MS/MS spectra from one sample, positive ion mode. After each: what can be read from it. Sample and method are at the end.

{"Title": "S1", "ParentMz": 431.3525, "msms": [[123.083,4],[151.075,100,"C9H11O2+"],[165.090,22,"C10H13O2+"],[183.044,3],[431.358,14]]}
ID: C28H47O3+; most likely C28H46O3 as [M+H]+. No structure assigned. A better scan would help confirm this. Retention 9.3 min.
Candidates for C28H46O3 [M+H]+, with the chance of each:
Cc1c(O)cc2c(c1C)OC(C)(C(=O)CCC(C)CCCC(C)CCCC(C)C)CC2 (in silico) 0.07
Cc1c(O)cc2c(c1C)OC(C)(CCCC(C)CCCC(C)CCCC(C)C)CC2=O 0.04
none of these 0.89

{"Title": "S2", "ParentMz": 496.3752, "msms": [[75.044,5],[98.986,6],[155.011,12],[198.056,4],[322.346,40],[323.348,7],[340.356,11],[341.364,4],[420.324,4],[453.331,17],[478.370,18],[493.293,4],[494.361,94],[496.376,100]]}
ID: Composition C25H55NO6P+; not identified further. Retention 9.5 min.

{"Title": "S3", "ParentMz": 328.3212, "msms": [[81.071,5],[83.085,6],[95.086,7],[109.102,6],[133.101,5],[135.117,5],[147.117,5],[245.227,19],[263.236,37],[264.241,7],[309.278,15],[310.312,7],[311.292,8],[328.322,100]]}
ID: C20H42NO2+; most likely C20H41NO2 as [M+H]+. No structure assigned. Retention 9.9 min.

{"Title": "S4", "ParentMz": 449.3014, "msms": [[97.103,6],[98.983,14],[127.016,15,"C2H8O4P+"],[137.060,15,"C8H9O2+"],[147.116,10,"C11H15+"],[155.011,80,"C3H8O5P+"],[165.092,19,"C10H13O2+"],[166.095,12],[183.042,100,"C5H12O5P+"],[184.049,8],[201.053,30],[411.360,13],[447.287,20],[449.303,24,"C23H46O6P+ (precursor)"]]}
ID: Tentative composition C23H46O6P+. Retention 9.7 min.
Candidates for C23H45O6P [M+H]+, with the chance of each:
CCCCCC=CCC=CCCCCCCCCOCC(O)COP(=O)(O)OCC (in silico) 0.10
CCCCCCCCC=CCCCCCCCC1OCC(COP(=O)(OC)OC)O1 0.05
none of these 0.85

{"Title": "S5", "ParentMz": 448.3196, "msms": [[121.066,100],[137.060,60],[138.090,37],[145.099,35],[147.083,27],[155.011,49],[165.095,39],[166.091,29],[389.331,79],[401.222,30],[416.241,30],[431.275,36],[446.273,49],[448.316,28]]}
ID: Fragments with one fitting formula: 121.066 C8H9O+. No confident formula. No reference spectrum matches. Retention 9.4 min.

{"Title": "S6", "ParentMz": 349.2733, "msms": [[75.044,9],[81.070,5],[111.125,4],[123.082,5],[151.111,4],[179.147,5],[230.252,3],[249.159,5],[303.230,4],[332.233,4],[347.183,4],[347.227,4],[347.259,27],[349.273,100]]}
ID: Composition C20H38NaO3+; not identified further. This ion alone may not settle the call. Retention 9.5 min.

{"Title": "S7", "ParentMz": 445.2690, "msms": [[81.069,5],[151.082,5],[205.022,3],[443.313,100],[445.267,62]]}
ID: Tentative composition C21H43NaO6P+. This ion alone may not settle the call. Much of the strong signal is not assigned to this ion. Retention 9.5 min.

{"Title": "S8", "ParentMz": 342.2792, "msms": [[93.071,18,"C7H9+"],[100.076,18,"C5H10NO+"],[117.072,26],[121.102,26,"C9H13+"],[131.086,32,"C10H11+"],[133.101,24,"C10H13+"],[135.115,18],[145.101,21,"C11H13+ (C12H23NO lost)"],[159.119,17],[161.132,20,"C12H17+ (C11H19NO lost)"],[173.133,25,"C13H17+ (C10H19NO lost)"],[277.217,48],[323.260,23,"C23H33N+•"],[342.280,100,"C23H36NO+ (precursor)"]]}
ID: Tentative composition C23H36NO+. Retention 9.2 min.

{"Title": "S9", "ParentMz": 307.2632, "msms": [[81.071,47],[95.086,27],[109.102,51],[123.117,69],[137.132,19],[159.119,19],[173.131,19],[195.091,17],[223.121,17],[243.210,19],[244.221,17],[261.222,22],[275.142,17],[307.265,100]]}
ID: A weak lead: FA 18:3 ethyl ester, C20H34O2, [M+H]+. Retention 9.4 min.

{"Title": "S10", "ParentMz": 633.4691, "msms": [[216.039,2],[216.064,5],[319.232,8],[337.235,74,"C18H34NaO4+"],[338.238,16],[339.245,3],[458.321,2],[630.411,3],[630.473,4],[631.426,4],[631.463,4],[633.470,100,"C36H66NaO7+ (precursor)"]]}
ID: Tentative composition C36H66NaO7+. A better scan would help confirm this. Retention 9.4 min.

{"Title": "S11", "ParentMz": 445.3663, "msms": [[95.086,4],[155.011,6],[165.091,100,"C10H13O2+"],[166.095,13],[183.043,8],[411.698,6],[443.312,3],[443.352,5],[445.371,5,"C29H49O3+ (precursor)"]]}
ID: Tentative composition C29H49O3+. A better scan would help confirm this. Retention 9.7 min.

{"Title": "S12", "ParentMz": 707.5451, "msms": [[159.118,6,"C12H15+"],[184.075,5],[245.155,11,"C16H21O2+"],[281.248,6,"C18H33O2+"],[299.259,11,"C18H35O3+"],[317.269,7,"C18H37O4+"],[337.251,9,"C24H33O+"],[355.264,100,"C24H35O2+"],[356.268,17],[373.277,6,"C24H37O3+"],[653.515,26,"C42H69O5+ (3 H2O lost)"],[654.518,14,"C42H70O5+•"],[671.525,21,"C42H71O6+ (2 H2O lost)"],[689.531,7,"C42H73O7+ (H2O lost)"]]}
ID: Tentative composition C42H75O8+. Retention 9.2 min.

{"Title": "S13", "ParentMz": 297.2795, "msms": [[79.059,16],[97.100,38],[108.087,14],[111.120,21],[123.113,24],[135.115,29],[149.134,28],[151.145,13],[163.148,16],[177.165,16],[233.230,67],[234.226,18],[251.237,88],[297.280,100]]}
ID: Composition C19H37O2+; not identified further. A better scan would help confirm this. Retention 9.8 min.

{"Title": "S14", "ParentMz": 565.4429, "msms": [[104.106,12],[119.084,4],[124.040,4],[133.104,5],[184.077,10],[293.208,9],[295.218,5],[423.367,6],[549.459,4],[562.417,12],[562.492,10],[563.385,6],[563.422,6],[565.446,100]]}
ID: Tentative composition C30H63NO6P+. What was isolated is the M+1 isotope of that ion. Retention 9.9 min.

{"Title": "S15", "ParentMz": 567.4040, "msms": [[127.038,5,"C6H7O3+"],[135.118,5,"C10H15+"],[145.050,19,"C6H9O4+"],[161.133,4,"C12H17+"],[163.148,4,"C12H19+"],[177.164,5,"C13H21+"],[189.163,5,"C14H21+"],[201.164,14,"C15H21+"],[203.180,10,"C15H23+"],[215.179,5,"C16H23+"],[217.195,4,"C16H25+"],[423.363,100,"C30H47O+ (C6H8O4 lost)"],[424.366,23],[425.371,6]]}
ID: Tentative composition C36H55O5+. Likely class: Prenol lipids. Retention 9.2 min.
Candidates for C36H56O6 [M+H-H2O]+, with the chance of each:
CC1=C(O)C(=O)CC(OC2CC(C)(C)CC3C4=CCC5C6(C)CCC(O)C(C)(CO)C6CCC5(C)C4(C)CCC23C)O1 0.14
none of these 0.86

{"Title": "S16", "ParentMz": 467.3253, "msms": [[123.045,6,"C7H7O2+"],[146.061,17,"C9H8NO+"],[159.095,29],[170.065,6],[188.071,100,"C11H10NO2+"],[189.076,14],[197.024,7],[205.099,27],[421.317,8],[447.260,9],[449.323,7],[464.395,10],[465.315,27],[467.325,36,"C29H43N2O3+ (precursor)"]]}
ID: Probably FA 18:2 amide of tryptophan, C29H42N2O3, as [M+H]+. Retention 9.5 min.

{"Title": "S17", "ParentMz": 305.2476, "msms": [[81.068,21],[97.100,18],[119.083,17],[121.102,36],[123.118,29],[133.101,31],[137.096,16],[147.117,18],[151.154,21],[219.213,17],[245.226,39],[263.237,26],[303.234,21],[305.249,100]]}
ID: Composition C20H33O2+; not identified further. Retention 9.8 min.

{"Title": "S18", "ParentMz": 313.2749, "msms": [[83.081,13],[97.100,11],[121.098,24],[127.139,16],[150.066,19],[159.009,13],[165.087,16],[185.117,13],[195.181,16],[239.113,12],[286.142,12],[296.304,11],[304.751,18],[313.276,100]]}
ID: Tentative composition C19H37O3+. A better scan would help confirm this. Retention 9.4 min.

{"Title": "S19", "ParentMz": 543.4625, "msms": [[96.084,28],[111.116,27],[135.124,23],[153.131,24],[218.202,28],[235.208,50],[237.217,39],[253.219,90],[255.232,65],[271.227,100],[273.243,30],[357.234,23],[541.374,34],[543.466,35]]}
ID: Tentative composition C32H63O6+. Much of the strong signal is not assigned to this ion. Retention 9.9 min.

{"Title": "S20", "ParentMz": 585.4156, "msms": [[145.049,33,"C6H9O4+"],[161.134,12,"C12H17+"],[175.148,17,"C13H19+"],[189.166,11],[201.164,10,"C15H21+"],[203.180,11,"C15H23+"],[205.196,12,"C15H25+"],[217.196,19,"C16H25+"],[405.353,12,"C30H45+ (C6H12O6 lost)"],[423.363,61,"C30H47O+ (C6H10O5 lost)"],[424.364,18],[441.374,100,"C30H49O2+ (C6H8O4 lost)"],[442.375,17],[585.408,16]]}
ID: Tentative composition C36H57O6+. Retention 9.3 min.

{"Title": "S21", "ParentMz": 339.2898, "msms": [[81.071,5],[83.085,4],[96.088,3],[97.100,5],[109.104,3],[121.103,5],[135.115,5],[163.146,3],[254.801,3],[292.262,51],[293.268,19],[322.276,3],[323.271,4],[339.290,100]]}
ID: Tentative composition C21H39O3+. Retention 9.7 min.

{"Title": "S22", "ParentMz": 394.3314, "msms": [[86.097,75,"C5H12N+"],[95.085,9,"C7H11+"],[123.044,45,"C7H7O2+"],[132.103,100,"C6H14NO2+"],[133.104,15],[137.061,17,"C8H9O2+"],[263.239,11,"C18H31O+ (C6H13NO2 lost)"],[347.252,12],[348.325,9,"C23H42NO+ (CH2O2 lost)"],[375.326,31],[376.329,19],[377.318,9],[392.319,32],[394.333,53,"C24H44NO3+ (precursor)"]]}
ID: A weak lead: FA 18:2 amide of leucine, C24H43NO3, [M+H]+. Retention 9.8 min.

{"Title": "S23", "ParentMz": 360.3634, "msms": [[91.055,13,"C7H7+"],[101.083,2],[139.146,3],[184.906,3],[197.128,2],[221.156,2],[268.299,24,"C18H38N+ (C7H8 lost)"],[269.301,3],[307.750,3],[317.185,3],[323.263,3],[335.191,4],[341.185,2],[360.363,100,"C25H46N+ (precursor)"]]}
ID: [M]+ of C25H46N; a weak lead is Cetalkonium, CCCCCCCCCCCCCCCC[N+](C)(C)Cc1ccccc1 or something close to it. Likely class: Benzene and substituted derivatives. Retention 9.2 min.
Candidates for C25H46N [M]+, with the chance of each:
Cetalkonium, CCCCCCCCCCCCCCCC[N+](C)(C)Cc1ccccc1 0.61
none of these 0.39

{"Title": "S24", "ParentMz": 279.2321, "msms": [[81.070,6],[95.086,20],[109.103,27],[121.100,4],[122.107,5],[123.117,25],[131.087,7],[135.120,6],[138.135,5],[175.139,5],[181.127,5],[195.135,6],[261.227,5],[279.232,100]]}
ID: Composition C18H31O2+; not identified further. Retention 9.2 min.

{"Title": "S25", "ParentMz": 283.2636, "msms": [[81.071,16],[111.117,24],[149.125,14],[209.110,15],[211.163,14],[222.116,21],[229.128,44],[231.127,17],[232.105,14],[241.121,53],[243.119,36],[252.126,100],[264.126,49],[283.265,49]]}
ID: Tentative composition C18H35O2+. Much of the strong signal is not assigned to this ion. Retention 9.5 min.

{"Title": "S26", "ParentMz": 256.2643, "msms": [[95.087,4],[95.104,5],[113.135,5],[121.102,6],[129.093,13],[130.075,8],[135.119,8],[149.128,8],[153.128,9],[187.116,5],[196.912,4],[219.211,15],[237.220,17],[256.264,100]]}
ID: Tentative composition C16H34NO+. A better scan would help confirm this. Retention 9.5 min.

{"Title": "S27", "ParentMz": 510.3672, "msms": [[95.085,11,"C7H11+"],[133.104,8],[135.118,12,"C10H15+"],[142.027,100,"C2H9NO4P+"],[145.049,18],[145.103,9,"C11H13+"],[163.152,9],[201.165,11,"C15H21+"],[203.179,10,"C15H23+"],[255.215,8],[365.322,94,"C27H41+ (C2H12NO4P lost)"],[366.322,27],[369.346,54],[510.367,16,"C29H53NO4P+ (precursor)"]]}
ID: Tentative composition C29H53NO4P+. A better scan would help confirm this. Retention 9.3 min.

{"Title": "S28", "ParentMz": 393.3366, "msms": [[89.059,5],[95.088,4],[123.045,100,"C7H7O2+"],[124.048,9],[137.060,11,"C8H9O2+"],[151.072,5],[179.107,6,"C11H15O2+"],[195.122,13],[305.248,5,"C20H33O2+ (C5H12O lost)"],[319.262,4,"C21H35O2+ (C4H10O lost)"],[347.256,17],[375.324,65,"C25H43O2+ (H2O lost)"],[376.325,18],[393.336,86,"C25H45O3+ (precursor)"]]}
ID: C25H45O3+; most likely C25H44O3 as [M+H]+. No structure assigned. Retention 9.7 min.

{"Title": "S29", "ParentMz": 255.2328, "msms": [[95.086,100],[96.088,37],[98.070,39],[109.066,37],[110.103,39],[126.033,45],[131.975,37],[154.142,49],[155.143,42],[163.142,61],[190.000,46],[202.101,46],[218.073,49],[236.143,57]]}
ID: Tentative composition C16H31O2+. Much of the strong signal is not assigned to this ion. Retention 9.5 min.

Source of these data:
Organism: Mus musculus
Acquired on: maXis
Preparation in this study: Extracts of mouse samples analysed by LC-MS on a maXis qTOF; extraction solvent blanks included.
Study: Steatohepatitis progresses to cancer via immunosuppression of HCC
